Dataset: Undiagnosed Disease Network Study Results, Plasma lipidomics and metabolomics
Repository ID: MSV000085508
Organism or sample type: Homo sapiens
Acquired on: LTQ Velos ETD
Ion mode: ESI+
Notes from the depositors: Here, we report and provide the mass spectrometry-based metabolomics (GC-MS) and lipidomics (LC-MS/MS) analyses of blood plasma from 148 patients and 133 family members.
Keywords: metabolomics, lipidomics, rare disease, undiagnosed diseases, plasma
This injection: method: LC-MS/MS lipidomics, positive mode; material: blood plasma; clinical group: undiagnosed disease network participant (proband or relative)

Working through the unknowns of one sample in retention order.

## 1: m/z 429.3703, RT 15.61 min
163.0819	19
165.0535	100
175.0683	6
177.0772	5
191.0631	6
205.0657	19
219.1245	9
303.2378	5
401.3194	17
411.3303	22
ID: Composition C29H49O2+; not identified further. This scan alone may not settle the call. Much of the strong signal is not assigned to this ion.

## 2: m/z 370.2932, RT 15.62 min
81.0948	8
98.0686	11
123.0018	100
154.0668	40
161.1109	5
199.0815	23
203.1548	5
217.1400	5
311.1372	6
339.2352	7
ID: Tentative composition C21H40NO4+. This scan alone may not settle the call. Much of the strong signal is not assigned to this ion.

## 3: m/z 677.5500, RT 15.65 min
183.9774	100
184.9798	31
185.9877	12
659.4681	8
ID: Likely inorganic or metal-containing ion.

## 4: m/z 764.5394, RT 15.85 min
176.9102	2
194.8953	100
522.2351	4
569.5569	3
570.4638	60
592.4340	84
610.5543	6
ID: Tentative composition C40H79NO10P+. This scan alone may not settle the call.
Peaks:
  m/z 570.4638 C33H65NO4P+
  m/z 592.4340 C31H63NO7P+

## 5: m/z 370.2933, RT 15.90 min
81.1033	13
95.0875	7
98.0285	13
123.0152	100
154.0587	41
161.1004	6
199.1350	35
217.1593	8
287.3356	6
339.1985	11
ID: Tentative composition C21H40NO4+.

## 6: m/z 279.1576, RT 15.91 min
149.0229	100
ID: Likely formula C16H22O4 ([M+H]+, ion C16H23O4+).
Peaks:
  m/z 149.0229 C8H5O3+
Structure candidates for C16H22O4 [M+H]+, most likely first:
  0.27 Dibutyl phthalate, CCCCOC(=O)c1ccccc1C(=O)OCCCC
  0.07 Diisobutyl phthalate, CC(C)COC(=O)c1ccccc1C(=O)OCC(C)C
  0.06 Octyl hydrogen phthalate, CCCCCCCCOC(=O)c1ccccc1C(=O)O
  0.60 not listed

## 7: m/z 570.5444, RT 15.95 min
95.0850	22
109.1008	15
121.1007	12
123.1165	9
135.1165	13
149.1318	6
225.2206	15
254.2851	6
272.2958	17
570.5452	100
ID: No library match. No formula scored well. Small ions: 149.1318 C11H17+, 135.1165 C10H15+, 123.1165 C9H15+, 121.1007 C9H13+, 109.1008 C8H13+, 95.0850 C7H11+.

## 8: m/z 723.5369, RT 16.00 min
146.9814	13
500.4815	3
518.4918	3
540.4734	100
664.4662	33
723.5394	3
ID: A weak lead: SM 34:2;O2, C39H77N2O6P, [M+Na]+.
Peaks:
  m/z 146.9814 C2H5NaO4P+
  m/z 664.4662 C36H68NNaO6P+ (loss of C3H9N)
  m/z 723.5394 precursor

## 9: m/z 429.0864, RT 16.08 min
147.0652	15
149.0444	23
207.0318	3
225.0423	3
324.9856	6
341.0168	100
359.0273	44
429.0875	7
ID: Likely siloxane background ion.

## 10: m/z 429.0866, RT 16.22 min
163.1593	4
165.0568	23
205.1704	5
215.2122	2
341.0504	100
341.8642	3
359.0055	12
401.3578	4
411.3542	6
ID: Likely siloxane background ion. This scan alone may not settle the call.

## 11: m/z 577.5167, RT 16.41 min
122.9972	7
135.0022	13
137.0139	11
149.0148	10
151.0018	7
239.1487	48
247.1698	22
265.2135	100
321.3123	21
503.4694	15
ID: Composition C37H69O4+; not identified further. This scan alone may not settle the call.

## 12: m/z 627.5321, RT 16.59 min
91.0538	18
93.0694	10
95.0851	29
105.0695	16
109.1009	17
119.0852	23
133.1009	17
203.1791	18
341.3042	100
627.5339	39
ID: Tentative composition C41H71O4+.
Peaks:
  m/z 91.0538 C7H7+
  m/z 93.0694 C7H9+
  m/z 95.0851 C7H11+
  m/z 105.0695 C8H9+
  m/z 109.1009 C8H13+
  m/z 119.0852 C9H11+
  m/z 133.1009 C10H13+
  m/z 203.1791 C15H23+
  m/z 341.3042 C21H41O3+
  m/z 627.5339 precursor

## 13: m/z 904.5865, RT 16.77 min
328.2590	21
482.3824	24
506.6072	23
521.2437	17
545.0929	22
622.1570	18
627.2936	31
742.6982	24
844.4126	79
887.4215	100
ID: Tentative composition C47H87NO13P+. Much of the strong signal is not assigned to this ion.

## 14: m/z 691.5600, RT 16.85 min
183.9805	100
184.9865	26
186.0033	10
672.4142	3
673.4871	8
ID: Likely inorganic or metal-containing ion.

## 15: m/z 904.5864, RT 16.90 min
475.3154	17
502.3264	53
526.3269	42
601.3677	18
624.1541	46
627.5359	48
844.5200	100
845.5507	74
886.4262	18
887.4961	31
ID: Tentative composition C47H87NO13P+.
Peaks:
  m/z 475.3154 C25H48O6P+
  m/z 502.3264 C26H49NO6P+
  m/z 526.3269 C28H49NO6P+
  m/z 601.3677 C28H58O11P+
  m/z 627.5359 C44H69NO+•
  m/z 845.5507 C45H82O12P+ (loss of C2H5NO)

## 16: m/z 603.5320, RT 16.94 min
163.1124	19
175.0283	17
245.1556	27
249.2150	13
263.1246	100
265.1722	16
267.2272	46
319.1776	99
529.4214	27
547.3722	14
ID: Composition C39H71O4+; not identified further. This scan alone may not settle the call. Much of the strong signal is not assigned to this ion.

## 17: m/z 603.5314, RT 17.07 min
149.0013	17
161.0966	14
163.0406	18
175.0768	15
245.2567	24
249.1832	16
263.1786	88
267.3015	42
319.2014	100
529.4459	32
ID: Tentative composition C39H71O4+.

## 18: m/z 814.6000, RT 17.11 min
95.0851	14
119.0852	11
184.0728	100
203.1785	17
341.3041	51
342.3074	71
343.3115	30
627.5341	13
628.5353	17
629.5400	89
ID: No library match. No formula scored well. Small ions: 119.0852 C9H11+, 95.0851 C7H11+.

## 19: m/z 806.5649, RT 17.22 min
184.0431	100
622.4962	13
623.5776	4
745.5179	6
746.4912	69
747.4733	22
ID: Likely formula C46H80NO8P ([M+H]+, ion C46H81NO8P+). Class: Glycerophospholipids. This scan alone may not settle the call.

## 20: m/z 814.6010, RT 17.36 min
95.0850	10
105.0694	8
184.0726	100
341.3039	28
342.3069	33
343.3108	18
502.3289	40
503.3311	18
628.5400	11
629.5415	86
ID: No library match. No formula scored well. Small ions: 105.0694 C8H9+, 95.0850 C7H11+.

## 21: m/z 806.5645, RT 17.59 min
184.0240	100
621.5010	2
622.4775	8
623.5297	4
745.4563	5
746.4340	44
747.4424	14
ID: Likely formula C46H80NO8P ([M+H]+, ion C46H81NO8P+). This scan alone may not settle the call.
Peaks:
  m/z 184.0240 C7H6NO5+
  m/z 622.4775 C33H69NO7P+

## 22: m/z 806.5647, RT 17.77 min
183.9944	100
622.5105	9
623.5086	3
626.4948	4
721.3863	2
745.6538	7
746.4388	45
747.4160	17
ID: Tentative composition C46H81NO8P+.

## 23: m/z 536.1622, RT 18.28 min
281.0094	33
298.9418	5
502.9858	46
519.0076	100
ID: Likely siloxane background ion. This scan alone may not settle the call.

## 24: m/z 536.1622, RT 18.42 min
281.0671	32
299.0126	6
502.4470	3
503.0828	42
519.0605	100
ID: Likely siloxane background ion. This scan alone may not settle the call.

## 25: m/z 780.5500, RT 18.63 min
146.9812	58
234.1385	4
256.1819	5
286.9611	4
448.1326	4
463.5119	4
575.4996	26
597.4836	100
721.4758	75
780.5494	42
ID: Likely formula C42H80NO8P ([M+Na]+, ion C42H80NNaO8P+).
Peaks:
  m/z 146.9812 C2H5NaO4P+
  m/z 721.4758 C39H71NaO8P+ (loss of C3H9N)
  m/z 780.5494 precursor

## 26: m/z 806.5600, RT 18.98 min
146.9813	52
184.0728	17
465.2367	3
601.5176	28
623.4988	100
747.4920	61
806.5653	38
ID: Likely the lipid PC 36:3 (C44H82NO8P, [M+Na]+).
Peaks:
  m/z 146.9813 C2H5NaO4P+
  m/z 601.5176 C39H69O4+
  m/z 747.4920 C41H73NaO8P+ (loss of C3H9N)
  m/z 806.5653 precursor

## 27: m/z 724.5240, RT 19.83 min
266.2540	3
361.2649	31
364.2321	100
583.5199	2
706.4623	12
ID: Composition C41H75NO7P+; not identified further.

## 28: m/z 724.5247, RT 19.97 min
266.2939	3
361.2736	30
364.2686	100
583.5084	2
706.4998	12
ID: Tentative composition C41H75NO7P+. This scan alone may not settle the call.

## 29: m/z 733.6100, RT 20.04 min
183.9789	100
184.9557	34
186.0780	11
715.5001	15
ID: Tentative composition C41H84N2O6P+. What was isolated is the M+2 isotope of that ion.

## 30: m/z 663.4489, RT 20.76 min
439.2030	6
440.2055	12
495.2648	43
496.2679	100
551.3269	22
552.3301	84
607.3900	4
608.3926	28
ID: Likely Tris(2,4-di-tert-butylphenyl)phosphate, CC(C)(C)c1ccc(OP(=O)(Oc2ccc(C(C)(C)C)cc2C(C)(C)C)Oc2ccc(C(C)(C)C)cc2C(C)(C)C)c(C(C)(C)C)c1 (C42H63O4P, [M+H]+). Much of the strong signal is not assigned to this ion.

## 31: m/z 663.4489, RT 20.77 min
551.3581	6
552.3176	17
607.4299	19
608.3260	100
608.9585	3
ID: Composition C42H64O4P+; not identified further. This scan alone may not settle the call. Much of the strong signal is not assigned to this ion.

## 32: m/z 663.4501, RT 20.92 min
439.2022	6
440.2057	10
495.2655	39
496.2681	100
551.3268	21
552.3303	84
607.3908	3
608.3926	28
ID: Likely Tris(2,4-di-tert-butylphenyl)phosphate, CC(C)(C)c1ccc(OP(=O)(Oc2ccc(C(C)(C)C)cc2C(C)(C)C)Oc2ccc(C(C)(C)C)cc2C(C)(C)C)c(C(C)(C)C)c1 (C42H63O4P, [M+H]+). Much of the strong signal is not assigned to this ion.

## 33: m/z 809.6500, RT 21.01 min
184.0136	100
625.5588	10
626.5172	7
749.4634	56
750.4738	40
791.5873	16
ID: Tentative composition C47H90N2O6P+. This scan alone may not settle the call. Much of the strong signal is not assigned to this ion.

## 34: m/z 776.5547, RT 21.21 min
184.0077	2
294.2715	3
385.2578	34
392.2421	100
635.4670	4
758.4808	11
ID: Tentative composition C45H79NO7P+.
